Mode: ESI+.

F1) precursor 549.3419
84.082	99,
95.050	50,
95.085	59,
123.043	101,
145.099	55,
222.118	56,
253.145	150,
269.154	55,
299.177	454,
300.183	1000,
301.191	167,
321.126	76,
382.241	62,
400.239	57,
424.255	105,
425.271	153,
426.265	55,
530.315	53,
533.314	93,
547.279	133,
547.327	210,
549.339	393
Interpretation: Fragments with one fitting formula: 95.085 C7H11+, 95.050 C6H7O+. RT = 280 s

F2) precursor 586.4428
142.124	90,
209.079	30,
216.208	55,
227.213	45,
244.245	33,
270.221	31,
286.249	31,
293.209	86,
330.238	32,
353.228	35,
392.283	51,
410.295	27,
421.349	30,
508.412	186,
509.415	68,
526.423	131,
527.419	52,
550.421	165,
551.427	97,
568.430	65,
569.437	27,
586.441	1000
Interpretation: Best ion formula, uncertain: C31H60N3O7+. (p = 0.54). RT = 282 s.
Annotated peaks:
- 216.208 C11H26N3O+
- 227.213 C13H27N2O+
- 270.221 C19H28N+
- 286.249 C15H32N3O2+
- 293.209 C13H29N2O5+
- 330.238 C16H32N3O4+
- 353.228 C15H33N2O7+
- 508.412 C29H54N3O4+ (C2H6O3 lost)
- 526.423 C29H56N3O5+ (C2H4O2 lost)
- 550.421 C31H56N3O5+ (2 H2O lost)
- 551.427 C31H57N3O5+•
- 586.441 C31H60N3O7+ precursor

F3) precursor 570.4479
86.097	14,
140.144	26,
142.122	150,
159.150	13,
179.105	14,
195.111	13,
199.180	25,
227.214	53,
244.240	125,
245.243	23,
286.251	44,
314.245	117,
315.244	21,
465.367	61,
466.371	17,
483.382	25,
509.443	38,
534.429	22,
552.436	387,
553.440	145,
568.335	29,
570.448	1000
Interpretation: Best ion formula, uncertain: C31H60N3O6+. (p = 0.51). RT = 286 s.
Annotated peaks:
- 140.144 C9H18N+
- 142.122 C8H16NO+
- 199.180 C11H23N2O+
- 483.382 C27H51N2O5+ (C4H9NO lost)
- 534.429 C31H56N3O4+ (2 H2O lost)
- 552.436 C31H58N3O5+ (H2O lost)
- 570.448 C31H60N3O6+ precursor

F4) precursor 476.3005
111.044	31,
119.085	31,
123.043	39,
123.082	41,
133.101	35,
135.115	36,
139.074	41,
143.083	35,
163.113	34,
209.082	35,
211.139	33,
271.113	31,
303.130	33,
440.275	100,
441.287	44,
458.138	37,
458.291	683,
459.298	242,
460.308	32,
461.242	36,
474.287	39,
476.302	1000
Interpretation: Ion C27H42NO6+, likely [M+H]+ of C27H41NO6; structure open. This scan alone may not settle the call. (p = 0.71). RT = 287 s.
Annotated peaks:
- 111.044 C6H7O2+
- 119.085 C9H11+
- 133.101 C10H13+
- 209.082 C11H13O4+
- 458.291 C27H40NO5+ (H2O lost)
- 459.298 C27H41NO5+•
- 476.302 C27H42NO6+ precursor

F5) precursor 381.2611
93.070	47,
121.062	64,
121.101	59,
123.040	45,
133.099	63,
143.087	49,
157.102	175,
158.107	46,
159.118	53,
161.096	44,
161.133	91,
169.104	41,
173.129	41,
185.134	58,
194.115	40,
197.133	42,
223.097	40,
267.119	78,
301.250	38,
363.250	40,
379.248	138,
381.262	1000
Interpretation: Best ion formula, uncertain: C20H38NaO5+. This scan alone may not settle the call. (p = 0.77). RT = 288 s.
Annotated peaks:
- 93.070 C7H9+
- 121.062 C6H10NaO+
- 121.101 C9H13+
- 157.102 C12H13+
- 159.118 C12H15+
- 161.096 C11H13O+
- 161.133 C12H17+
- 185.134 C14H17+
- 197.133 C15H17+
- 301.250 C19H34NaO+ (CH4O4 lost)
- 363.250 C20H36NaO4+ (H2O lost)
- 381.262 C20H38NaO5+ precursor

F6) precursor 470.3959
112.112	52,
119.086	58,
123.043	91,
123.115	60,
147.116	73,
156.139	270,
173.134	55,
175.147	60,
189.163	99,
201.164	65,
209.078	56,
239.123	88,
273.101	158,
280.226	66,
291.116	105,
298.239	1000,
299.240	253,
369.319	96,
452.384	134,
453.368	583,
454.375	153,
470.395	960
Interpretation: Best ion formula, uncertain: C26H52N3O4+. (p = 0.55). RT = 291 s.
Annotated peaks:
- 112.112 C7H14N+
- 119.086 C9H11+
- 156.139 C9H18NO+
- 201.164 C15H21+
- 280.226 C17H30NO2+
- 298.239 C17H32NO3+
- 452.384 C26H50N3O3+ (H2O lost)
- 453.368 C26H49N2O4+ (NH3 lost)
- 470.395 C26H52N3O4+ precursor

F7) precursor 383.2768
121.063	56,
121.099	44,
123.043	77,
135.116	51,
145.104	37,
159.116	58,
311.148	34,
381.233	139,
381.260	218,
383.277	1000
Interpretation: Best ion formula, uncertain: C20H40NaO5+. This scan alone may not settle the call. RT = 302 s

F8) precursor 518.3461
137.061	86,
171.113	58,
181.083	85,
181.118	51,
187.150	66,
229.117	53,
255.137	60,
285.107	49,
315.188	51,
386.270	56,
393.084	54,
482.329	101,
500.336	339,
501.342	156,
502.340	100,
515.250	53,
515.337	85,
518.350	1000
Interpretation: Best ion formula, uncertain: C30H48NO6+. This scan alone may not settle the call. RT = 311 s

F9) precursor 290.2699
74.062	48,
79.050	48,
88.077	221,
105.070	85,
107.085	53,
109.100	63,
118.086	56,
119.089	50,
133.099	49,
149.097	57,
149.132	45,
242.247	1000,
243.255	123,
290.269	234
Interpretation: Best ion formula, uncertain: C16H36NO3+. (p = 0.50). RT = 322 s.
Candidates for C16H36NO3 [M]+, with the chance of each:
- dodecyl-hydroxy-bis(2-hydroxyethyl)azanium, CCCCCCCCCCCC[N+](O)(CCO)CCO, p=43%
- not listed, p=57%
Annotated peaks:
- 105.070 C8H9+
- 107.085 C8H11+
- 109.100 C8H13+
- 118.086 C5H12NO2+
- 149.132 C11H17+
- 242.247 C15H32NO+ (CH4O2 lost)
- 290.269 C16H36NO3+ precursor

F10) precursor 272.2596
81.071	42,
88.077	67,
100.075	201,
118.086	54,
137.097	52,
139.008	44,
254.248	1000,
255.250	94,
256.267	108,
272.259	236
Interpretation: Ion C16H34NO2+, likely [M+H]+ of C16H33NO2; structure open. (p = 0.79). RT = 325 s.
Candidates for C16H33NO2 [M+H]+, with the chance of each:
- CCCCCCCCCCCCN1CCOC(O)C1 (in silico), p=11%
- not listed, p=89%
Annotated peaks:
- 81.071 C6H9+
- 88.077 C4H10NO+
- 100.075 C5H10NO+
- 118.086 C5H12NO2+
- 137.097 C9H13O+
- 254.248 C16H32NO+ (H2O lost)
- 272.259 C16H34NO2+ precursor

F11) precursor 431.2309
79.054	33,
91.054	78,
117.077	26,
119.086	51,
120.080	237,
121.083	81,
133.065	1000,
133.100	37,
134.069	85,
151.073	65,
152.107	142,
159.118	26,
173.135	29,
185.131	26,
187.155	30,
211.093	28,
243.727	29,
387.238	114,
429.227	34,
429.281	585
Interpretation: Fragments with one fitting formula: 152.107 C9H14NO+, 120.080 C8H10N+, 119.086 C9H11+, 91.054 C7H7+. Possible markers: 120.080 (phenylalanine immonium). RT = 332 s

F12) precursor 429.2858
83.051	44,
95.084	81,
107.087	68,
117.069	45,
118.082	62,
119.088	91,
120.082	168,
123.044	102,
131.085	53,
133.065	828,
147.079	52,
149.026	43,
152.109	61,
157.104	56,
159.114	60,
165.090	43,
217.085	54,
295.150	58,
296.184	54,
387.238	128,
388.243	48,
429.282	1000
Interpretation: Mass differences fit C3H6 to 387.238. Fragments with one fitting formula: 131.085 C10H11+, 120.082 C8H10N+. Possible markers: 120.082 (phenylalanine immonium). RT = 333 s

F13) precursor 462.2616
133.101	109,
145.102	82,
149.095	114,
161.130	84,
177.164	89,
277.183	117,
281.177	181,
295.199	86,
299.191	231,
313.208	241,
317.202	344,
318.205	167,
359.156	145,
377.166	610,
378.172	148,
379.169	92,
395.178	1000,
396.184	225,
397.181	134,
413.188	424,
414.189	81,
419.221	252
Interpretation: Fragments with one fitting formula: 145.102 C11H13+, 133.101 C10H13+. RT = 365 s

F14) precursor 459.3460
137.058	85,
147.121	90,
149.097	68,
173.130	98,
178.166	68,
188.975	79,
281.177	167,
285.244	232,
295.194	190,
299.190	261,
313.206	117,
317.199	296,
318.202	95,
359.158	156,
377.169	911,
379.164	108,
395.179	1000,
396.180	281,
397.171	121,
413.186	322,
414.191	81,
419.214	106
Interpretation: Best ion formula, uncertain: C29H47O4+. This scan alone may not settle the call. Much of the strong signal is not assigned to this ion. RT = 365 s

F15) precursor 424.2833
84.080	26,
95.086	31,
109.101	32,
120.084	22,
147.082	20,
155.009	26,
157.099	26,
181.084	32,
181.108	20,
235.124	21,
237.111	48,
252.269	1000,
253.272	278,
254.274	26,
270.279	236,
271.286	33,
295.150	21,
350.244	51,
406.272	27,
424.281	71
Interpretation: Ion C20H43NO6P+, likely [M+H]+ of C20H42NO6P; structure open. Class: Glycerophospholipids. (p = 0.88). RT = 376 s.
Annotated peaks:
- 252.269 C17H34N+
- 270.279 C17H36NO+
- 424.281 C20H43NO6P+ precursor

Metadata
Species: Ceratotherium simum simum
Acquired on: maXis
Preparation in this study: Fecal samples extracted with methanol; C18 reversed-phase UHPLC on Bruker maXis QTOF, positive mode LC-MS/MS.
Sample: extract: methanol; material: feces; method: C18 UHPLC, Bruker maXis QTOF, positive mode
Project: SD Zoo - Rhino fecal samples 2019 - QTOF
Tags: rhino, transition, fecal metabolome
Repository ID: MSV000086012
